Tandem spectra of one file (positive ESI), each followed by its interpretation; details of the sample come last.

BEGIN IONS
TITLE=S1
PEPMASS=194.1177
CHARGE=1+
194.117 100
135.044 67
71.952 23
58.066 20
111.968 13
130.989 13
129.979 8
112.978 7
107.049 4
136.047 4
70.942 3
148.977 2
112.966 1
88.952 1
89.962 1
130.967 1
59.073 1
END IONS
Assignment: C11H16NO2+; most likely C11H16NO2 as [M]+. No structure assigned. Confidence 0.81. tR 5.2 min.
Possible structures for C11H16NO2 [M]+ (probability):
- (4-carboxyphenyl)methyl-trimethylazanium, C[N+](C)(C)Cc1ccc(C(=O)O)cc1: 48%
- (3-carboxyphenyl)methyl-trimethylazanium, C[N+](C)(C)Cc1cccc(C(=O)O)c1: 3%
- other: 49%
Peaks:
- 194.117 precursor
- 135.044 C8H7O2+ loss of C3H9N
- 107.049 C7H7O+ loss of C4H9NO
- 58.066 C3H8N+

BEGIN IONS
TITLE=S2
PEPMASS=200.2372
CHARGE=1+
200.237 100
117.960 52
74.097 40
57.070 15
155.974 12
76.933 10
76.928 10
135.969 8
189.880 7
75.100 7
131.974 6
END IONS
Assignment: Ion formula C13H30N+; adduct and structure open. tR 5.2 min.

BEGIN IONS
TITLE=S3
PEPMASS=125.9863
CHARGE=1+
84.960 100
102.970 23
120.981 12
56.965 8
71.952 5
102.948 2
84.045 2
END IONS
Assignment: Probably not a sample metabolite as such: calcium adduct ion, CaC3H4NO2+. Confidence 0.65. tR 5.2 min.

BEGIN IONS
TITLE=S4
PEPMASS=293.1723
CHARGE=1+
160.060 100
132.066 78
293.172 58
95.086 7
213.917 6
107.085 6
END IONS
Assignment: Fragments with one fitting formula: 160.060 C6H10NO4+, 132.066 C5H10NO3+, 107.085 C8H11+, 95.086 C7H11+. tR 5.3 min.

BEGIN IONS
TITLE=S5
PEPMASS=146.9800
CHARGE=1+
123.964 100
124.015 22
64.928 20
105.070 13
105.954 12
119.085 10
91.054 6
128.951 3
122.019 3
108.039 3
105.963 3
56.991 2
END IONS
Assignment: Reads as inorganic or metal-containing ion. This scan alone may not settle the call. Confidence 0.72. tR 5.3 min.

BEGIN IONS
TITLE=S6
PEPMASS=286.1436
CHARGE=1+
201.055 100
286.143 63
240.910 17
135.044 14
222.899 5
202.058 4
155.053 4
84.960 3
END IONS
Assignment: Ion formula C17H20NO3+; adduct and structure open. Class: Benzodioxoles. This scan alone may not settle the call. Confidence 0.97. tR 5.3 min.
Peaks:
- 286.143 precursor
- 201.055 C12H9O3+ loss of C5H11N
- 135.044 C8H7O2+

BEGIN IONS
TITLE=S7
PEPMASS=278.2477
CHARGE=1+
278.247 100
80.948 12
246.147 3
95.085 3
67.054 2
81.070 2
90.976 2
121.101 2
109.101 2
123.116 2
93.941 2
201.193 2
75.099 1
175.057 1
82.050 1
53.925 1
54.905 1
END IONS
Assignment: Ion formula probably C18H32NO+. This scan alone may not settle the call. tR 5.3 min.

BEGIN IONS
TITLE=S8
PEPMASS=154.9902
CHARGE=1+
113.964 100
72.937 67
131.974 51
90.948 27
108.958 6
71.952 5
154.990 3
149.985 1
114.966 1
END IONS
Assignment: Reads as inorganic or metal-containing ion. Confidence 0.80. tR 5.4 min.

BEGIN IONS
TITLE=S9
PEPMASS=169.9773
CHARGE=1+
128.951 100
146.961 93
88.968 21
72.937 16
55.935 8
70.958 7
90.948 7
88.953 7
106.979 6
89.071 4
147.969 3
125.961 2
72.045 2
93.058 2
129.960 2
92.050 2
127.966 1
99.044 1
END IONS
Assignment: Reads as inorganic or metal-containing ion. Confidence 0.80. tR 5.4 min.

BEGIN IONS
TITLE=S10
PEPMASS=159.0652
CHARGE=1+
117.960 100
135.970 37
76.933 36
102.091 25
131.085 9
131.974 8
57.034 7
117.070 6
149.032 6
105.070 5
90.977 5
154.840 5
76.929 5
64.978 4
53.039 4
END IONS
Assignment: Reads as inorganic or metal-containing ion. This scan alone may not settle the call. Confidence 0.78. tR 5.4 min.

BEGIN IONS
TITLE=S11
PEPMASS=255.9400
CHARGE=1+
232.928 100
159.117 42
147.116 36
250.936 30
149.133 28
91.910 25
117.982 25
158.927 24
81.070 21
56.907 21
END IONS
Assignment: Reads as inorganic or metal-containing ion. Confidence 0.65. tR 5.4 min.

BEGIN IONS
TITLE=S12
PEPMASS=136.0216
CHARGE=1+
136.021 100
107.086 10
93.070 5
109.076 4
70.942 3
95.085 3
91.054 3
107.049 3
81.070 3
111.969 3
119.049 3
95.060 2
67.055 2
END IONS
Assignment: Ion formula probably C7H6NS+. tR 5.5 min.

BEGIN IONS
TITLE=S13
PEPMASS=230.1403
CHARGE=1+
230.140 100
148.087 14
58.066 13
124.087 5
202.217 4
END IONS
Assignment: Ion formula probably C12H16N5+. Confidence 0.56. tR 5.5 min.
Possible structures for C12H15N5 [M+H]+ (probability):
- Cc1cc(Nc2cc(C)nc(C)n2)nc(C)n1: 45%
- other: 55%
Peaks:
- 230.140 precursor
- 148.087 C8H10N3+ loss of C4H6N2
- 124.087 C6H10N3+
- 58.066 C3H8N+

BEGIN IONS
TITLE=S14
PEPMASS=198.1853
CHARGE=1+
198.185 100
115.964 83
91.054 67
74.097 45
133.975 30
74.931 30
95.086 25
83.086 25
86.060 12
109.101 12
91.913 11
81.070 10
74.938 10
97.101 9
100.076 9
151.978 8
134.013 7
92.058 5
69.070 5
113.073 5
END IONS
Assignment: Ion formula C12H24NO+; adduct and structure open. This scan alone may not settle the call. Confidence 0.97. tR 5.5 min.
Peaks:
- 198.185 precursor
- 109.101 C8H13+ loss of C4H11NO
- 100.076 C5H10NO+ loss of C7H14
- 97.101 C7H13+
- 95.086 C7H11+
- 91.054 C7H7+
- 86.060 C4H8NO+
- 83.086 C6H11+
- 81.070 C6H9+
- 74.097 C4H12N+
- 69.070 C5H9+

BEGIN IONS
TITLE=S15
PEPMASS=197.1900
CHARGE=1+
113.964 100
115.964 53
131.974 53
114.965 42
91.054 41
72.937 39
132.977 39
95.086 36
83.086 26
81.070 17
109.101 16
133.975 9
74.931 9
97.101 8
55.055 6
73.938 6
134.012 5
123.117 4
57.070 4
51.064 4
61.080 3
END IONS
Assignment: Ion formula C13H25O+; adduct and structure open. Another ion of the same compound would help confirm this. Some main peaks are unassigned, so the spectrum may be mixed. tR 5.5 min.

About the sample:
Organism or sample type: Homo sapiens
Acquired on: Q Exactive
Time: Visit1
Clinical group: sleep deprivation
Extract: methanol-water (4:1)
Method: C18 positive mode Q Exactive
Material: blood plasma
Sampling clock time: 11:15
Dataset: ONR Primary - Human-Plasma
